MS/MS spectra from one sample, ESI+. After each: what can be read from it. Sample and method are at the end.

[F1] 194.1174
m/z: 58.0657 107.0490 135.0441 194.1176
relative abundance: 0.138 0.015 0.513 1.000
label: [C3H8N+] - [C8H7O2+] [C11H16NO2+ (precursor)]
Call: [M]+ of C11H16NO2; best candidate, uncertain: (4-carboxyphenyl)methyl-trimethylazanium, C[N+](C)(C)Cc1ccc(C(=O)O)cc1. RT = 3.2 min.
Structure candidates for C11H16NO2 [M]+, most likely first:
- 0.58 (4-carboxyphenyl)methyl-trimethylazanium, C[N+](C)(C)Cc1ccc(C(=O)O)cc1
- 0.06 (3-carboxyphenyl)methyl-trimethylazanium, C[N+](C)(C)Cc1cccc(C(=O)O)c1
- 0.36 other

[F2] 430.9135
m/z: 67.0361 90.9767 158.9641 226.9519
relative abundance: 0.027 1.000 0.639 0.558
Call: Reads as salt cluster ion (C6H6O12Na7+). RT = 3.2 min

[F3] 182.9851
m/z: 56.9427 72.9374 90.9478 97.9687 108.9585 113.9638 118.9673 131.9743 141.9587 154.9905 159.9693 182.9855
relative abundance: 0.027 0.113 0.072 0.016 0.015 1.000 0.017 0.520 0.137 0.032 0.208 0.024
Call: Reads as inorganic or metal-containing ion. RT = 2.6 min

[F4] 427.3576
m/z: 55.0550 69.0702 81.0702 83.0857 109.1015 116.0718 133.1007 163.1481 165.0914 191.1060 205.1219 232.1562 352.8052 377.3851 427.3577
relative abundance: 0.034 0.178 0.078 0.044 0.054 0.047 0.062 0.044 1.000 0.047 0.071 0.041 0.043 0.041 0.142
label: - [C5H9+] [C6H9+] [C6H11+] [C8H13+] - [C10H13+] [C12H19+] [C10H13O2+] [C12H15O2+] [C13H17O2+] - - - [C29H47O2+ (precursor)]
Call: [M+H]+ of C29H46O2; a weak lead is CC(C)=CCCC(C)=CCCC(C)CCCC1(C)CCc2c(C)c(O)c(C)c(C)c2O1 or something close to it. Class: Prenol lipids. RT = 2.9 min.
Structure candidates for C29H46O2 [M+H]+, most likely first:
- 0.29 CC(C)=CCCC(C)=CCCC(C)CCCC1(C)CCc2c(C)c(O)c(C)c(C)c2O1
- 0.71 other

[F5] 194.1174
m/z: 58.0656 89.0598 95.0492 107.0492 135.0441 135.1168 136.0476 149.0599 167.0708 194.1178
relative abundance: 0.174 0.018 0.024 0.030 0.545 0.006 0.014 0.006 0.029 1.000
label: [C3H8N+] - [C6H7O+] [C7H7O+] [C8H7O2+] - - - - [C11H16NO2+ (precursor)]
Call: [M]+ of C11H16NO2; best candidate, uncertain: (4-carboxyphenyl)methyl-trimethylazanium, C[N+](C)(C)Cc1ccc(C(=O)O)cc1. RT = 2.4 min.
Structure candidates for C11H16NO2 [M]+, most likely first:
- 0.57 (4-carboxyphenyl)methyl-trimethylazanium, C[N+](C)(C)Cc1ccc(C(=O)O)cc1
- 0.06 (3-carboxyphenyl)methyl-trimethylazanium, C[N+](C)(C)Cc1cccc(C(=O)O)c1
- 0.37 other

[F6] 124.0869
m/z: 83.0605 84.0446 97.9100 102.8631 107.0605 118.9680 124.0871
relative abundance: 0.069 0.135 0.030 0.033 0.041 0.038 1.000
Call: The ion is C6H10N3+. A better scan would help confirm this. RT = 2.9 min

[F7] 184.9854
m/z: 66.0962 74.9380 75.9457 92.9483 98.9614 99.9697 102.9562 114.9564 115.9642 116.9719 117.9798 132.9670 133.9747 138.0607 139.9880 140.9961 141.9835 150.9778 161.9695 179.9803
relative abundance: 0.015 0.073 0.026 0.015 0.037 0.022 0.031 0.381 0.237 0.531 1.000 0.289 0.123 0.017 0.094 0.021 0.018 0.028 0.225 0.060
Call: Reads as inorganic or metal-containing ion. RT = 2.9 min

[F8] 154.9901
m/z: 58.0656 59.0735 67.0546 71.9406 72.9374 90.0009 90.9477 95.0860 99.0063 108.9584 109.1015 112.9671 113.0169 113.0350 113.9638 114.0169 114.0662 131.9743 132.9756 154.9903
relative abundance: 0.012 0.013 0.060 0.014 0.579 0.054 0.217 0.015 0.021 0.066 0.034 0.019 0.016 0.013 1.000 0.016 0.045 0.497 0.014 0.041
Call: Reads as inorganic or metal-containing ion. RT = 2.4 min

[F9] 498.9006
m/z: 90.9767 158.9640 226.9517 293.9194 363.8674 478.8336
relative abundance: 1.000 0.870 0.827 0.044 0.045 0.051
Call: Reads as salt cluster ion (C7H3O10F6Na6+). RT = 3.2 min

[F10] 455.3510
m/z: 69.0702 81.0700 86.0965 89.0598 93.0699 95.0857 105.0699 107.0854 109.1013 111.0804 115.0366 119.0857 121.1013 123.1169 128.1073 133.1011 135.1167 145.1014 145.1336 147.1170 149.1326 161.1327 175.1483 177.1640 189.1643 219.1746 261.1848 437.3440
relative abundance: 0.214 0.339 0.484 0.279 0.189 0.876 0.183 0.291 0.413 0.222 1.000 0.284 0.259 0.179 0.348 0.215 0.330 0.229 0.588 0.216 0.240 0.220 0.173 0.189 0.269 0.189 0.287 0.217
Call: Fragments with one fitting formula: 161.1327 C12H17+, 149.1326 C11H17+, 147.1170 C11H15+, 145.1336 C7H17N2O+, 145.1014 C11H13+, 135.1167 C10H15+, 133.1011 C10H13+, 128.1073 C7H14NO+, 123.1169 C9H15+, 121.1013 C9H13+, 119.0857 C9H11+, 109.1013 C8H13+, 107.0854 C8H11+, 105.0699 C8H9+, 95.0857 C7H11+, 93.0699 C7H9+, 89.0598 C4H9O2+, 86.0965 C5H12N+, 81.0700 C6H9+, 69.0702 C5H9+. RT = 2.6 min

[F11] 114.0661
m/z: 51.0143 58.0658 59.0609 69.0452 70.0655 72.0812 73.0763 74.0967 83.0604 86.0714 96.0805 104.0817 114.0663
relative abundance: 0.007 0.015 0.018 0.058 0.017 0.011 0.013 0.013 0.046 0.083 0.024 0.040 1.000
label: - [C3H8N+] [C2H7N2+] [C3H5N2+] - - - - - [C3H8N3+] - - [C4H8N3O+ (precursor)]
Call: Ion C4H8N3O+, likely [M+H]+ of C4H7N3O; structure open. RT = 3.2 min.
Structure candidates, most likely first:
- 0.35 Creatinine, CN1CC(=O)NC1=N as [M+H]+
- 0.05 Creatine, CN(CC(=O)O)C(=N)N as [M+H-H2O]+
- 0.60 other

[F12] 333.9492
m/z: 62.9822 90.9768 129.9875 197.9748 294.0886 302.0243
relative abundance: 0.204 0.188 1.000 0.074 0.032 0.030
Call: Reads as inorganic or metal-containing ion. RT = 3.3 min

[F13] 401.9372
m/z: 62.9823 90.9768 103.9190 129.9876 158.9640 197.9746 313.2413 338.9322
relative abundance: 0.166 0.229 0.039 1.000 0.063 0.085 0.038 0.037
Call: Reads as inorganic or metal-containing ion. RT = 3.2 min

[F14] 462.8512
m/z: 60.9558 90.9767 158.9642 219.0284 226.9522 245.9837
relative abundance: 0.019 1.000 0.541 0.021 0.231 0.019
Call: Reads as salt cluster ion (C4H8O10Cl2Na6K+). RT = 3.2 min

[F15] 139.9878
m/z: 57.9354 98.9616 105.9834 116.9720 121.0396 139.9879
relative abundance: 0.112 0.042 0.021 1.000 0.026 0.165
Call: Reads as inorganic or metal-containing ion. RT = 3.1 min
